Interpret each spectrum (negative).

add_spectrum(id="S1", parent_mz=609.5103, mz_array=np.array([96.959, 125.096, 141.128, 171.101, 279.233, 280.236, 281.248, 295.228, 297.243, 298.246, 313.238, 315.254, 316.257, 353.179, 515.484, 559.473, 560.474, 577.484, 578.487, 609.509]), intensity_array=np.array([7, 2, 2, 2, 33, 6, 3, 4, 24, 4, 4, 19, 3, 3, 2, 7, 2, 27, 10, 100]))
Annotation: Precursor loses CH4O to 577.484. Ranked ion formulas (unconfirmed): C37H69O6-, score 0.56. Under C37H69O6-: assigned ions: 577.484 C36H65O5-, 559.473 C36H63O4-, 515.484 C35H63O2-, 315.254 C18H35O4-, 313.238 C18H33O4-, 297.243 C18H33O3-, 295.228 C18H31O3-, 281.248 C18H33O2-, 279.233 C18H31O2-, 141.128 C9H17O-, 125.096 C8H13O-. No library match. Collision energy 28.

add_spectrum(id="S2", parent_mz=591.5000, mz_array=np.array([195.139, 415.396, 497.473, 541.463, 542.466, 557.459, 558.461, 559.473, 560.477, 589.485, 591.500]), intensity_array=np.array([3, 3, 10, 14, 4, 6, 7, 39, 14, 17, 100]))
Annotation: Ranked ion formulas (unconfirmed): C37H67O5-, score 0.21. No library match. Collision energy 28.

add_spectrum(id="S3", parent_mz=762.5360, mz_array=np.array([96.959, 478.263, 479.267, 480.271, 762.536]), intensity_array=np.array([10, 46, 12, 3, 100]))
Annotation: Ion formula probably C40H76NO12-. Collision energy 28.

add_spectrum(id="S4", parent_mz=395.3531, mz_array=np.array([349.348, 350.351, 395.353]), intensity_array=np.array([31, 8, 100]), ann=["C24H45O- (CH2O2 lost)", "", "C25H47O3- precursor"])
Annotation: The ion is C25H47O3-. Collision energy 28.
